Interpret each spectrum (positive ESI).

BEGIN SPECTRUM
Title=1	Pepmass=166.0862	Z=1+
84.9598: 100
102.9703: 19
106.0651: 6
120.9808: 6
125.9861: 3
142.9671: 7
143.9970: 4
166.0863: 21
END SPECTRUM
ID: Composition C9H12NO2+; not identified further. Much of the strong signal is not assigned to this ion. Eluted at 3.0 min.

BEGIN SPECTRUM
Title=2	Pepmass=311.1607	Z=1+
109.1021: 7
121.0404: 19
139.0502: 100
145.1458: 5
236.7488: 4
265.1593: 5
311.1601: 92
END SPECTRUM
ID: Best ion formula, uncertain: C18H24NaO3+. Another ion of the same compound would help confirm this. Much of the strong signal is not assigned to this ion. Eluted at 2.9 min.

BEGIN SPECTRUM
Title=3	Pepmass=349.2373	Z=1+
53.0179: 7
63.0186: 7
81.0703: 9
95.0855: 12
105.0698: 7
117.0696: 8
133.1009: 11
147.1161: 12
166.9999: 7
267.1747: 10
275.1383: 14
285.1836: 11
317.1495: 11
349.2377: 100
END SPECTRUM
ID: Best ion formula, uncertain: C21H33O4+. Eluted at 2.9 min.
Chance of each structure for C21H32O4 [M+H]+: CC(=O)OC1C2=CCC3C(CCC4(C)C(O)CCC34)C2(C)CCC1O, p=0.10; CCOC(=O)C1C(=O)CC2CCC3C4CCC(O)C4(C)CCC3C21C, p=0.09; CCOC1CC2(C)C(CCC3C4CCC(=O)C4(C)CC(=O)C32)CC1O, p=0.09; CCOC(=O)C1C(=O)CC2(C)C1CCC1C3CCC(O)C3(C)CCC12, p=0.05; something else, p=0.67

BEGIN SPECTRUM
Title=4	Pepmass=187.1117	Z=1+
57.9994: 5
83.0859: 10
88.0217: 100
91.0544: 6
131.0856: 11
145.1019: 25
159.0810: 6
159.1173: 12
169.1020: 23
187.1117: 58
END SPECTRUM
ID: Mass differences fit H2O to 169.1020, CO to 159.1173, C2H2O to 145.1019. Composition C13H15O+; not identified further. This scan alone may not settle the call. Eluted at 2.9 min.

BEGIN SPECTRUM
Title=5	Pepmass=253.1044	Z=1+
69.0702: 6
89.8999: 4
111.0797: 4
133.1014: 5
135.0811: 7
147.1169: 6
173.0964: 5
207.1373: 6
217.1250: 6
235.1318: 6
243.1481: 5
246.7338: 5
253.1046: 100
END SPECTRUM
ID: Composition C11H18NaO5+; not identified further. Another ion of the same compound would help confirm this. Eluted at 3.1 min.

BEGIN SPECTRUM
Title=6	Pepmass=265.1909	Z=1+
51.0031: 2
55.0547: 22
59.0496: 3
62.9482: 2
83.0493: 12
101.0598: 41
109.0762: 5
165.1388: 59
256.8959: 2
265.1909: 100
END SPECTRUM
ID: Main product ions: 165.1388 C10H17N2+, 101.0598 C5H9O2+. Best ion formula, uncertain: C15H25N2O2+. Eluted at 3.0 min.

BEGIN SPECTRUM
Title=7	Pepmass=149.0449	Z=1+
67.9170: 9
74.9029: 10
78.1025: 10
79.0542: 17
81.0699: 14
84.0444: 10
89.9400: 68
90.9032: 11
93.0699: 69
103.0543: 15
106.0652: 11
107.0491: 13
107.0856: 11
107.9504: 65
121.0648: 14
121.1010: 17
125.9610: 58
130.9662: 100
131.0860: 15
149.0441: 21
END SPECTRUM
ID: Small ions: 84.0444 C4H6NO+, 79.0542 C6H7+. No formula scored well. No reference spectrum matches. Eluted at 2.9 min.

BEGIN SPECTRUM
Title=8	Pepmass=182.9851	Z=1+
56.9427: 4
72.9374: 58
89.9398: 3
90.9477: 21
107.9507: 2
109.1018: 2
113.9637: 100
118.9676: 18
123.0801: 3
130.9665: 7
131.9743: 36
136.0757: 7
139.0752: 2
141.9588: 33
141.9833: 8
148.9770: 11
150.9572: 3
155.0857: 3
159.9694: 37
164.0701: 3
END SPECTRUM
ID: Likely inorganic or metal-containing ion. Eluted at 3.1 min.

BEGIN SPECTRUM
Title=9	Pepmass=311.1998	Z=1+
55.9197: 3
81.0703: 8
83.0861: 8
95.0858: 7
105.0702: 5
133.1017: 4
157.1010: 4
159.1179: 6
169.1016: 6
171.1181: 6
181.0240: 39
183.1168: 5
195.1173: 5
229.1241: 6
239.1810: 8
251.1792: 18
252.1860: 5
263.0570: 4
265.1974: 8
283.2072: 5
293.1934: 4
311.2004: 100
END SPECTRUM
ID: Mass differences fit C2H4O2 to 251.1792. Fragments: 251.1792 C19H23+, 81.0703 C6H9+. Composition C21H27O2+; not identified further. Eluted at 3.0 min.

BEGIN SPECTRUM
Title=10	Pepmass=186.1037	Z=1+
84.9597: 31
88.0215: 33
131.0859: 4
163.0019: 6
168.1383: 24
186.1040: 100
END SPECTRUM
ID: Small ions: 131.0859 C10H11+. No formula scored well. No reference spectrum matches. Eluted at 3.1 min.

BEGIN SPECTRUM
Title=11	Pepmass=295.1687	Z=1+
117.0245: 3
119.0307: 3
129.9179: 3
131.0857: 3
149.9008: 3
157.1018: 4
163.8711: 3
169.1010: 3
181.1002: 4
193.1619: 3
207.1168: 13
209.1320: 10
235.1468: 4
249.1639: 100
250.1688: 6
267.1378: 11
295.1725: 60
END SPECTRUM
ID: Mass differences fit C2H4 to 267.1378, CH2O2 to 249.1639. Formula candidates: C20H23O2+ (score 0.89, explains 61%); C12H27N2O4S+ (score 0.11, explains 70%). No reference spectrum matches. Eluted at 2.9 min.

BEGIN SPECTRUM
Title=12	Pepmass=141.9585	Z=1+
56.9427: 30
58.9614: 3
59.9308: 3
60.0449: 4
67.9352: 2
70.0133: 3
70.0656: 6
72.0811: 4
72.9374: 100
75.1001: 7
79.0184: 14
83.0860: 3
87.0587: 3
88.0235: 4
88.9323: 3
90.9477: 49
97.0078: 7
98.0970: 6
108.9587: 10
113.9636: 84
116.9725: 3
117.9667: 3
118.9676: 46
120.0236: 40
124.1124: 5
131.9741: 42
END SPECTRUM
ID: Likely inorganic or metal-containing ion. Eluted at 2.9 min.

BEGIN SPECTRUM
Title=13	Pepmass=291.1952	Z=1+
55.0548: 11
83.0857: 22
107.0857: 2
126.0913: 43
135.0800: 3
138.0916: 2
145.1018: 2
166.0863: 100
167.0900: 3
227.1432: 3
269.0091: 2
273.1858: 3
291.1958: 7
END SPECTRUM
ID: Composition C18H27O3+; not identified further. Another ion of the same compound would help confirm this. Much of the strong signal is not assigned to this ion. Eluted at 3.1 min.

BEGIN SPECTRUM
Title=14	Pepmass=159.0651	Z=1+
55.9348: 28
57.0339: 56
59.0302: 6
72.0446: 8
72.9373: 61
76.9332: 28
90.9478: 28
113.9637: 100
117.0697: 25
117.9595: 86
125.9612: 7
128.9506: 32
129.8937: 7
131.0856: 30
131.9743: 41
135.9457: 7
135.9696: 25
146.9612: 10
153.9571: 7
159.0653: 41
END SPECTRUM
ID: Best ion formula, uncertain: C7H11O4+. This scan alone may not settle the call. Much of the strong signal is not assigned to this ion. Eluted at 3.0 min.

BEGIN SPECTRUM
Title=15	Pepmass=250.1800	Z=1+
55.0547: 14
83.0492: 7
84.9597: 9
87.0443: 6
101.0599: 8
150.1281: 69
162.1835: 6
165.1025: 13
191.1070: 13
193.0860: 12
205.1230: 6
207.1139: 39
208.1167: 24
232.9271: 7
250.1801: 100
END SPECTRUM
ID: Mass differences fit C3H9N to 191.1070. Composition C15H24NO2+; not identified further. This scan alone may not settle the call. Eluted at 2.9 min.

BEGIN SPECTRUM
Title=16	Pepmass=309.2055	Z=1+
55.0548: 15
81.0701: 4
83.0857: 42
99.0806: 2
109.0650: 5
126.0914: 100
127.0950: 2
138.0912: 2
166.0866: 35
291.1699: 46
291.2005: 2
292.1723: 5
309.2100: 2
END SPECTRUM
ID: Composition C18H29O4+; not identified further. This scan alone may not settle the call. Much of the strong signal is not assigned to this ion. Eluted at 3.1 min.

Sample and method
Organism or sample type: Rattus norvegicus
Instrument: Q Exactive
Preparation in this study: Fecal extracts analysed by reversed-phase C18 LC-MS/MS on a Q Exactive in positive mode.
Material: feces
Treatment: control diet
Setting: normal light-dark cycle
Data set: ONR Primary - Rat - fecal
MassIVE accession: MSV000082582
